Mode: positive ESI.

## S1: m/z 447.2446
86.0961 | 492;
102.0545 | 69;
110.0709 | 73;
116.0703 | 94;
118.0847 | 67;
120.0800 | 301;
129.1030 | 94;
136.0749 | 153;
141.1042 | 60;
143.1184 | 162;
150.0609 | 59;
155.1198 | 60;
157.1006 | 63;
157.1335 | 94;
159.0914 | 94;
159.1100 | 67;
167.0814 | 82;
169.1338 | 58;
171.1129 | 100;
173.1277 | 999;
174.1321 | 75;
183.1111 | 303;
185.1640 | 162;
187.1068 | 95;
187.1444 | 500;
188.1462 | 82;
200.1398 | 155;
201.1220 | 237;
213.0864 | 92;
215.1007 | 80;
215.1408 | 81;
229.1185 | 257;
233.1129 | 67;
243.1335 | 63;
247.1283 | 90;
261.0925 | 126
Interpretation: Ion formula probably C19H35N4O8+. Retention 3.6 min.
Fragment ions: 86.0961 = C5H12N+; 102.0545 = C4H8NO2+; 110.0709 = C5H8N3+; 116.0703 = C5H10NO2+; 120.0800 = C8H10N+; 129.1030 = C6H13N2O+; 136.0749 = C8H10NO+; 143.1184 = C7H15N2O+; 157.1006 = C12H13+; 157.1335 = C8H17N2O+; 159.0914 = C10H11N2+; 167.0814 = C8H11N2O2+; 169.1338 = C9H17N2O+; 171.1129 = C8H15N2O2+; 173.1277 = C8H17N2O2+; 185.1640 = C10H21N2O+; 187.1068 = C8H15N2O3+; 187.1444 = C9H19N2O2+; 200.1398 = C9H18N3O2+; 213.0864 = C9H13N2O4+; 229.1185 = C10H17N2O4+; 233.1129 = C9H17N2O5+; 243.1335 = C11H19N2O4+; 247.1283 = C10H19N2O5+

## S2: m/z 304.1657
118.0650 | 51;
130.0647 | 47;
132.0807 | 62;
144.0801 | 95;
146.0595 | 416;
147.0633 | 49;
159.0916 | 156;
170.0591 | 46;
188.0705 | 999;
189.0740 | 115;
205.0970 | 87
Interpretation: Tentatively Val-trp, CC(C)C(N)C(=O)NC(Cc1c[nH]c2ccccc12)C(=O)O or a related isomer (C16H21N3O3, [M+H]+). Retention 3.7 min.
Fragment ions: 118.0650 = C8H8N+; 130.0647 = C9H8N+; 132.0807 = C9H10N+; 144.0801 = C10H10N+; 146.0595 = C9H8NO+; 159.0916 = C10H11N2+; 170.0591 = C11H8NO+; 188.0705 = C11H10NO2+; 205.0970 = C11H13N2O2+ loss of C5H9NO
Structure candidates for C16H21N3O3 [M+H]+, most likely first: Val-trp, CC(C)C(N)C(=O)NC(Cc1c[nH]c2ccccc12)C(=O)O, p=63%; 2-(2-aminopentanoylamino)-3-(1H-indol-3-yl)propanoic acid, CCCC(N)C(=O)NC(Cc1c[nH]c2ccccc12)C(=O)O, p=7%; tryptophylvaline, CC(C)C(NC(=O)C(N)Cc1c[nH]c2ccccc12)C(=O)O, p=4%; other, p=26%

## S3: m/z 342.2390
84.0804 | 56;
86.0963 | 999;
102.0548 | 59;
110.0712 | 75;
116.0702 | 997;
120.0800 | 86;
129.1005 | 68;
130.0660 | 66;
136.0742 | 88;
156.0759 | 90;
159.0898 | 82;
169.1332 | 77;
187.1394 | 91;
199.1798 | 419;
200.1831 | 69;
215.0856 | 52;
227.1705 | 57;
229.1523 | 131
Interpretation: Tentatively Ile-Ile-Pro, CCC(C)C(N)C(=O)NC(C(=O)N1CCCC1C(=O)O)C(C)CC or a related isomer (C17H31N3O4, [M+H]+). Likely class: Carboxylic acids and derivatives. Retention 3.7 min.
Fragment ions: 84.0804 = C5H10N+; 86.0963 = C5H12N+; 102.0548 = C4H8NO2+; 110.0712 = C5H8N3+; 116.0702 = C5H10NO2+; 120.0800 = C8H10N+; 156.0759 = C6H10N3O2+; 169.1332 = C9H17N2O+; 199.1798 = C11H23N2O+
Structure candidates for C17H31N3O4 [M+H]+, most likely first: Ile-Ile-Pro, CCC(C)C(N)C(=O)NC(C(=O)N1CCCC1C(=O)O)C(C)CC, p=24%; Ile-Leu-Pro, CCC(C)C(N)C(=O)NC(CC(C)C)C(=O)N1CCCC1C(=O)O, p=8%; Leu-Ile-Pro, CCC(C)C(NC(=O)C(N)CC(C)C)C(=O)N1CCCC1C(=O)O, p=5%; Leu-Leu-Pro, CC(C)CC(N)C(=O)NC(CC(C)C)C(=O)N1CCCC1C(=O)O, p=5%; other, p=58%

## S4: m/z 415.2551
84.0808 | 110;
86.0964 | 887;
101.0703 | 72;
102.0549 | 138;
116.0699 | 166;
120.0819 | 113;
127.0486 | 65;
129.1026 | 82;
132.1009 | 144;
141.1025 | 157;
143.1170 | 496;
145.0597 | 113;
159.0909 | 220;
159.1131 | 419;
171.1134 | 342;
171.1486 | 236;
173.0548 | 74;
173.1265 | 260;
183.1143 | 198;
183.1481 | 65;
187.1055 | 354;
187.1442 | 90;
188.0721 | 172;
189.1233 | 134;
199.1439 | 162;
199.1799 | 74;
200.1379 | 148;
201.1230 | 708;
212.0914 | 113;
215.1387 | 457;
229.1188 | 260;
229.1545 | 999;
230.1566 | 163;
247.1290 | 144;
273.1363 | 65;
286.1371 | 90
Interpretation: Ion formula probably C19H35N4O6+. Retention 3.7 min.
Fragment ions: 84.0808 = C5H10N+; 86.0964 = C5H12N+; 101.0703 = C4H9N2O+; 102.0549 = C4H8NO2+; 116.0699 = C5H10NO2+; 129.1026 = C6H13N2O+; 132.1009 = C6H14NO2+; 141.1025 = C7H13N2O+; 143.1170 = C7H15N2O+; 145.0597 = C5H9N2O3+; 159.0909 = C10H11N2+; 159.1131 = C7H15N2O2+; 171.1134 = C8H15N2O2+; 171.1486 = C9H19N2O+; 173.0548 = C6H9N2O4+; 183.1481 = C10H19N2O+; 187.1442 = C9H19N2O2+; 189.1233 = C8H17N2O3+; 199.1439 = C10H19N2O2+; 199.1799 = C11H23N2O+; 201.1230 = C9H17N2O3+; 212.0914 = C10H14NO4+; 215.1387 = C10H19N2O3+; 229.1188 = C10H17N2O4+; 229.1545 = C11H21N2O3+; 247.1290 = C10H19N2O5+
Structure candidates for C19H34N4O6 [M+H]+, most likely first: CCC(C)C(NC(=O)C1CCCN1C(=O)C(NC(=O)C(N)CO)C(C)C)C(=O)O, p=12%; CC(C)CC(NC(=O)C(C)(C)NC(=O)C(N)C(C)O)C(=O)N1CCCC1C(=O)O (in silico), p=5%; other, p=83%

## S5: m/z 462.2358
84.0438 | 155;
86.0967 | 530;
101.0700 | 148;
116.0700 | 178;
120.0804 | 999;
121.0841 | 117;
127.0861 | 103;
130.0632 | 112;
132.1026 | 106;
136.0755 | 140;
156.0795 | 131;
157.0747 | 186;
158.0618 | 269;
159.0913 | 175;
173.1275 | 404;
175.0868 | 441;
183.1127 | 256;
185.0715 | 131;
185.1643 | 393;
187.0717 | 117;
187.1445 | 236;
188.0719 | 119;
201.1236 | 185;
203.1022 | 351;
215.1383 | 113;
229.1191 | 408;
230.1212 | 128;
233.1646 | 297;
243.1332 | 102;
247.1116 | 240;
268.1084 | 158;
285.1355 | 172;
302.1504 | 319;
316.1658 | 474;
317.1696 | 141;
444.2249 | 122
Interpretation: Ion formula probably C22H32N5O6+. This scan alone may not settle the call. Retention 3.7 min.
Fragment ions: 84.0438 = C4H6NO+; 86.0967 = C5H12N+; 101.0700 = C4H9N2O+; 116.0700 = C5H10NO2+; 120.0804 = C8H10N+; 127.0861 = C6H11N2O+; 132.1026 = C6H14NO2+; 136.0755 = C8H10NO+; 156.0795 = C11H10N+; 159.0913 = C10H11N2+; 173.1275 = C8H17N2O2+; 175.0868 = C10H11N2O+; 183.1127 = C9H15N2O2+; 185.0715 = C11H9N2O+; 185.1643 = C10H21N2O+; 187.0717 = C7H11N2O4+; 187.1445 = C9H19N2O2+; 201.1236 = C9H17N2O3+; 203.1022 = C8H15N2O4+; 215.1383 = C10H19N2O3+; 233.1646 = C14H21N2O+; 243.1332 = C11H19N2O4+; 247.1116 = C18H15O+; 268.1084 = C15H14N3O2+; 285.1355 = C17H19NO3+•; 316.1658 = C17H22N3O3+; 444.2249 = C22H30N5O5+ loss of H2O

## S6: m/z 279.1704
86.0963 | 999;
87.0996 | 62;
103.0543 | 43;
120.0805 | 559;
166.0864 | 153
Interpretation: Tentatively H-Leu-Phe-OH, CC(C)CC(N)C(=O)NC(Cc1ccccc1)C(=O)O or a related isomer (C15H22N2O3, [M+H]+). Retention 3.8 min.
Fragment ions: 86.0963 = C5H12N+; 103.0543 = C8H7+; 120.0805 = C8H10N+; 166.0864 = C9H12NO2+
Structure candidates for C15H22N2O3 [M+H]+, most likely first: H-Leu-Phe-OH, CC(C)CC(N)C(=O)NC(Cc1ccccc1)C(=O)O, p=52%; H-Ile-Phe, CCC(C)C(N)C(=O)NC(Cc1ccccc1)C(=O)O, p=6%; other, p=42%

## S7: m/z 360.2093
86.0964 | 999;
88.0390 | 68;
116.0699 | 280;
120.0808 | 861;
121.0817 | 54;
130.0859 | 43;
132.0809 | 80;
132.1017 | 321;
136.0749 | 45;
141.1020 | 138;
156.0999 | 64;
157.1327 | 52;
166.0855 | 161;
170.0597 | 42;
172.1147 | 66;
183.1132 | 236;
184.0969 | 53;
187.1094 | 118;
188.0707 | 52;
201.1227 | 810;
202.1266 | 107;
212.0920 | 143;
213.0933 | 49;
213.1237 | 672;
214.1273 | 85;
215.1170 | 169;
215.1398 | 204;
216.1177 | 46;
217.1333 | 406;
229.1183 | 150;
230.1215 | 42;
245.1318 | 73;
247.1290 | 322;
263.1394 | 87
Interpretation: Fragments with one fitting formula: 141.1020 C7H13N2O+, 132.1017 C6H14NO2+, 132.0809 C9H10N+, 120.0808 C8H10N+, 116.0699 C5H10NO2+, 88.0390 C3H6NO2+, 86.0964 C5H12N+. Possible markers: 120.0808 (phenylalanine immonium), 86.0964 (leucine or isoleucine immonium). Retention 3.8 min.

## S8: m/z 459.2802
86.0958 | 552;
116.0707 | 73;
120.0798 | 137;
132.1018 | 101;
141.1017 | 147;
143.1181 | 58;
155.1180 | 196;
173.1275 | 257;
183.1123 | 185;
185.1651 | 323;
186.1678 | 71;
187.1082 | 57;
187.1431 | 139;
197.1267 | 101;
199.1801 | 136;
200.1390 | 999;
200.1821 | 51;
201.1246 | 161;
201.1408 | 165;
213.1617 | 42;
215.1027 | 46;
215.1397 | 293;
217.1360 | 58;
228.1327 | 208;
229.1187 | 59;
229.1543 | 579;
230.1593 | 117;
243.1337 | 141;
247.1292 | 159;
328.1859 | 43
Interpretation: Ion formula probably C21H39N4O7+. This scan alone may not settle the call. Retention 3.9 min.
Fragment ions: 86.0958 = C5H12N+; 116.0707 = C5H10NO2+; 120.0798 = C8H10N+; 132.1018 = C6H14NO2+; 141.1017 = C7H13N2O+; 143.1181 = C7H15N2O+; 155.1180 = C8H15N2O+; 173.1275 = C8H17N2O2+; 183.1123 = C9H15N2O2+; 185.1651 = C10H21N2O+; 187.1082 = C8H15N2O3+; 187.1431 = C9H19N2O2+; 199.1801 = C11H23N2O+; 200.1390 = C9H18N3O2+; 215.1027 = C9H15N2O4+; 229.1187 = C10H17N2O4+; 229.1543 = C11H21N2O3+; 243.1337 = C11H19N2O4+; 247.1292 = C10H19N2O5+; 328.1859 = C15H26N3O5+

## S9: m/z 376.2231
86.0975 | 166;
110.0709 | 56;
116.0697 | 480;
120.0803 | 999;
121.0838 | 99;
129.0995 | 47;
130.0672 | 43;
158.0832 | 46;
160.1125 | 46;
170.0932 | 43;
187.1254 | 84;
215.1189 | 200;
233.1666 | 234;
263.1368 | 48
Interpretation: Tentatively Leu-Phe-Pro, CC(C)CC(N)C(=O)NC(Cc1ccccc1)C(=O)N1CCCC1C(=O)O or a related isomer (C20H29N3O4, [M+H]+). Retention 3.9 min.
Fragment ions: 110.0709 = C5H8N3+; 116.0697 = C5H10NO2+; 120.0803 = C8H10N+; 160.1125 = C11H14N+
Structure candidates for C20H29N3O4 [M+H]+, most likely first: Leu-Phe-Pro, CC(C)CC(N)C(=O)NC(Cc1ccccc1)C(=O)N1CCCC1C(=O)O, p=25%; Ile-Phe-Pro, CCC(C)C(N)C(=O)NC(Cc1ccccc1)C(=O)N1CCCC1C(=O)O, p=9%; Phe-Leu-Pro, CC(C)CC(NC(=O)C(N)Cc1ccccc1)C(=O)N1CCCC1C(=O)O, p=4%; Phe-Ile-Pro, CCC(C)C(NC(=O)C(N)Cc1ccccc1)C(=O)N1CCCC1C(=O)O, p=4%; other, p=58%

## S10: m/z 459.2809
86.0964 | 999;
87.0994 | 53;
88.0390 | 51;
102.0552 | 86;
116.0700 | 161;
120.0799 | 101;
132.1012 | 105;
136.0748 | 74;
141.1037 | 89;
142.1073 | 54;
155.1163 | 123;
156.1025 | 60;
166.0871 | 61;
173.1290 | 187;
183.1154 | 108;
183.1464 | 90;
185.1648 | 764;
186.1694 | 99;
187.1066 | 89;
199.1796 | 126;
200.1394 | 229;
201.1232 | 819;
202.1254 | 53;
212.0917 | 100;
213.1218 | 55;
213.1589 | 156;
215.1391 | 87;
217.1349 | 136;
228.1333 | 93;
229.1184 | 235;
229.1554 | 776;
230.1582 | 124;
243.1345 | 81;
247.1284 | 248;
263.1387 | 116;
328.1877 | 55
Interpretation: Fragments with one fitting formula: 116.0700 C5H10NO2+, 102.0552 C4H8NO2+, 88.0390 C3H6NO2+, 86.0964 C5H12N+. Possible markers: 86.0964 (leucine or isoleucine immonium). Retention 4.0 min.

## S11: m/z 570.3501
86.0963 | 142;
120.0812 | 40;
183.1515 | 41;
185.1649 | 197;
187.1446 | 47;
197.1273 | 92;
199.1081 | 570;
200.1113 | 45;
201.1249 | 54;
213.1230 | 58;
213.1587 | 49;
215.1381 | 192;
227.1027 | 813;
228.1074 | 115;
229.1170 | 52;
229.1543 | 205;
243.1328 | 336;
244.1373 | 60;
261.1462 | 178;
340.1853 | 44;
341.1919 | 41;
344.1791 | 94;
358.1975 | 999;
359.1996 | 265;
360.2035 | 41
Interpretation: Tentatively CC(C)CC(NC(=O)C(CC(C)C)NC(=O)C1CCCN1C(=O)C(N)C(C)C)C(=O)NC(CCC(=O)O)C(=O)O or a related isomer (C27H47N5O8, [M+H]+). Retention 4.1 min.
Fragment ions: 86.0963 = C5H12N+; 120.0812 = C8H10N+; 185.1649 = C10H21N2O+; 187.1446 = C9H19N2O2+; 197.1273 = C10H17N2O2+; 199.1081 = C9H15N2O3+; 213.1230 = C10H17N2O3+; 213.1587 = C11H21N2O2+; 215.1381 = C10H19N2O3+; 227.1027 = C10H15N2O4+; 229.1170 = C10H17N2O4+; 229.1543 = C11H21N2O3+; 243.1328 = C11H19N2O4+; 261.1462 = C14H19N3O2+•; 340.1853 = C16H26N3O5+; 341.1919 = C13H29N2O8+; 358.1975 = C16H28N3O6+

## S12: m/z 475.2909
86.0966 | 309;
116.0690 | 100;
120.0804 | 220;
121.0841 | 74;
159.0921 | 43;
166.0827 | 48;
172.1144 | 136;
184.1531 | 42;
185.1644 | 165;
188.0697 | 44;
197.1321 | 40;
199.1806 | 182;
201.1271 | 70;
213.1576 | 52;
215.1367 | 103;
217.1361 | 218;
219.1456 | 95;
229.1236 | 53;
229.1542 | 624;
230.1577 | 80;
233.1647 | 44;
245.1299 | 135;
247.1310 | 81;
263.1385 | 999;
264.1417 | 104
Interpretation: Ion formula probably C25H39N4O5+. Retention 4.2 min.
Fragment ions: 86.0966 = C5H12N+; 120.0804 = C8H10N+; 159.0921 = C10H11N2+; 166.0827 = C4H12N3O4+; 185.1644 = C10H21N2O+; 188.0697 = C11H10NO2+; 197.1321 = C15H17+; 199.1806 = C11H23N2O+; 201.1271 = C14H17O+; 219.1456 = C8H19N4O3+; 229.1542 = C11H21N2O3+; 233.1647 = C14H21N2O+; 263.1385 = C14H19N2O3+

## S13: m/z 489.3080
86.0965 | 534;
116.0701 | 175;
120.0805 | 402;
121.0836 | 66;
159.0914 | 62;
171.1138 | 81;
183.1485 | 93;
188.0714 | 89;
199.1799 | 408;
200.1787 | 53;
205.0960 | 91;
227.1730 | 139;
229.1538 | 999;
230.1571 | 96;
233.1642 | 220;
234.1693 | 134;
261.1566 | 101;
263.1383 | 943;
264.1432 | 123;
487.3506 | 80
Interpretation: Likely formula C26H40N4O5 ([M+H]+, ion C26H41N4O5+). Retention 4.3 min.
Fragment ions: 86.0965 = C5H12N+; 116.0701 = C5H10NO2+; 120.0805 = C8H10N+; 159.0914 = C10H11N2+; 183.1485 = C10H19N2O+; 199.1799 = C11H23N2O+; 205.0960 = C11H13N2O2+; 229.1538 = C11H21N2O3+; 233.1642 = C14H21N2O+; 234.1693 = C11H24NO4+; 263.1383 = C14H19N2O3+

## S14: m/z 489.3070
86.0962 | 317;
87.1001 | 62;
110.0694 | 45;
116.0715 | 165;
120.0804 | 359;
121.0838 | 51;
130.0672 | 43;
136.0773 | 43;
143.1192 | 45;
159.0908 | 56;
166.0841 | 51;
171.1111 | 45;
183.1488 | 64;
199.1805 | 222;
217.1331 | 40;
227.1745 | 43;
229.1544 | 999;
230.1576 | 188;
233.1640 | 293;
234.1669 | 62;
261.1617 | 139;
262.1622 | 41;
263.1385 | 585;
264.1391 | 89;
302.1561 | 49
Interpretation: Likely formula C26H40N4O5 ([M+H]+, ion C26H41N4O5+). Retention 4.3 min.
Fragment ions: 86.0962 = C5H12N+; 120.0804 = C8H10N+; 159.0908 = C10H11N2+; 183.1488 = C10H19N2O+; 199.1805 = C11H23N2O+; 217.1331 = C13H17N2O+; 227.1745 = C12H23N2O2+; 229.1544 = C11H21N2O3+; 233.1640 = C14H21N2O+; 263.1385 = C14H19N2O3+

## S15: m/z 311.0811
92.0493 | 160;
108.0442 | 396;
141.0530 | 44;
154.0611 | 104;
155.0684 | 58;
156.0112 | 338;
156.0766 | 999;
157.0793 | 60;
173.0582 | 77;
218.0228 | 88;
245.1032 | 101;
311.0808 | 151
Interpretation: Likely Sulfadimethoxine, COc1cc(NS(=O)(=O)c2ccc(N)cc2)nc(OC)n1 (C12H14N4O4S, [M+H]+). Retention 4.7 min.
Fragment ions: 92.0493 = C6H6N+ (*c1ccc(N)cc1); 108.0442 = C6H6NO+; 154.0611 = C6H8N3O2+ (*Nc1cc(OC)nc(OC)n1); 156.0112 = C6H6NO2S+ (*S(=O)(=O)c1ccc(N)cc1); 156.0766 = C6H10N3O2+ (*Nc1cc(OC)nc(OC)n1); 218.0228 = C6H8N3O4S+ (*S(=O)(=O)Nc1cc(OC)nc(OC)n1); 245.1032 = C12H13N4O2+ loss of H2O2S; 311.0808 = C12H15N4O4S+ precursor
Structure candidates for C12H14N4O4S [M+H]+, most likely first: Sulfadimethoxine, COc1cc(NS(=O)(=O)c2ccc(N)cc2)nc(OC)n1, p=79%; sulphamoprine, COc1cc(OC)nc(NS(=O)(=O)c2ccc(N)cc2)n1, p=9%; Sulfadoxine, COc1ncnc(NS(=O)(=O)c2ccc(N)cc2)c1OC, p=5%; other, p=7%

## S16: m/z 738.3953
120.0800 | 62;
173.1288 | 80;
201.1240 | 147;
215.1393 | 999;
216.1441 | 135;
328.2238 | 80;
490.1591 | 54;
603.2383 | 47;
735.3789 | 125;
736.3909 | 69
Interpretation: Fragments with one fitting formula: 173.1288 C8H17N2O2+, 120.0800 C8H10N+. Retention 4.9 min.

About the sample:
Source: Kyphosus
Mass spectrometer: maXis
Preparation in this study: Digesta homogenized in 50% MeOH/H2O (1:20 w/v), extracted at 4 C, dried, reconstituted with sulfadimethoxine internal standard. Kinetex polar C18 column, water/acetonitrile with 0.1% formic acid, Bruker maXis HD qToF, ESI positive, DDA.
Extract: 50% MeOH/H2O
Method: polar C18, ESI positive, DDA, maXis HD
Material: gut digesta
Gut section: midgut 3
Title: Fishgut Samples from Kona June 2019
Keywords: fish, gut, GI tract, pyloric caecum, stomach
Repository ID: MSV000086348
